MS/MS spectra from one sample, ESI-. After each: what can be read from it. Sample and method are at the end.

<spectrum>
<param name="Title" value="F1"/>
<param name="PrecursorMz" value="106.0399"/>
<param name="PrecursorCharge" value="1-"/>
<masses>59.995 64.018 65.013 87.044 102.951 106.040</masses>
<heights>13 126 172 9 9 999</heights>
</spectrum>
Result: No confident formula. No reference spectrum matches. Eluted at 602 s. Collision energy 35.

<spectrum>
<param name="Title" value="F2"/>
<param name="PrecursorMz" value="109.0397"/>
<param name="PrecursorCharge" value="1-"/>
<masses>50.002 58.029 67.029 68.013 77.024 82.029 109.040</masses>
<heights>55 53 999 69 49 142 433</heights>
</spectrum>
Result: Precursor loses HCN to 82.029, C2H2O to 67.029. No confident formula. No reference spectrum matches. Eluted at 609 s. Collision energy 35.

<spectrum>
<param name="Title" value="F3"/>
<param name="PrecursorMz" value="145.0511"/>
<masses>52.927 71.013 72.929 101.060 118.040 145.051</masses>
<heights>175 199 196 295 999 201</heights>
<label>"" "" "" "" "C6H4N3-" "precursor"</label>
</spectrum>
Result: Best ion formula, uncertain: C7H5N4-. Confidence 0.86. Eluted at 612 s. Collision energy 35.

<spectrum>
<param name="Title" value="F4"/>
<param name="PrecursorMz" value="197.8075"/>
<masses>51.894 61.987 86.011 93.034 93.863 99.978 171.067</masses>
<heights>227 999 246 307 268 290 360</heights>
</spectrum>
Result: Likely inorganic or metal-containing ion. Confidence 0.65. Eluted at 592 s. Collision energy 35.

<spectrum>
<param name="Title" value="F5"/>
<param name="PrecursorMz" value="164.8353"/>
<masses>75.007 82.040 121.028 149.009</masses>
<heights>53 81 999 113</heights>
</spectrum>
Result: No confident formula. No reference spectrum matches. Eluted at 593 s. Collision energy 35.

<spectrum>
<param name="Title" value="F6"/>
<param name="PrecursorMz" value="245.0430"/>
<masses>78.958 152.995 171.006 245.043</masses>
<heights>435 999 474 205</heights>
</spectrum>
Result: Tentative formulas, best first: C7H10N4O4P-, score 0.25. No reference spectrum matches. Eluted at 597 s. Collision energy 35.

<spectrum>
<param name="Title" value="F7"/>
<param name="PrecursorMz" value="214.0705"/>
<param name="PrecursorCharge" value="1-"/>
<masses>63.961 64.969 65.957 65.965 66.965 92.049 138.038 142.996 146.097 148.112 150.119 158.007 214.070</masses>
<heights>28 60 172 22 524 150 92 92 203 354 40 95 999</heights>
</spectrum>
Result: Precursor loses C4H8 to 158.007. No confident formula. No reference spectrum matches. Eluted at 607 s. Collision energy 35.

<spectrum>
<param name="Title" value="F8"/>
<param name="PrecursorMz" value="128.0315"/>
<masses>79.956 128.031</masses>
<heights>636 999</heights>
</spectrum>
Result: Likely inorganic or metal-containing ion. Confidence 0.80. Eluted at 609 s. Collision energy 35.

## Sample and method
Mass spectrometer: Thermo Scientific Q Exactive
Run type: pooled QC
Sample metadata: material: Suspended Marine Particulate Matter; has internal standards: FALSE; ms instrument: QE HF Orbitrap
Data set: Glycine betaine uptake and metabolism in marine microbial communities
Repository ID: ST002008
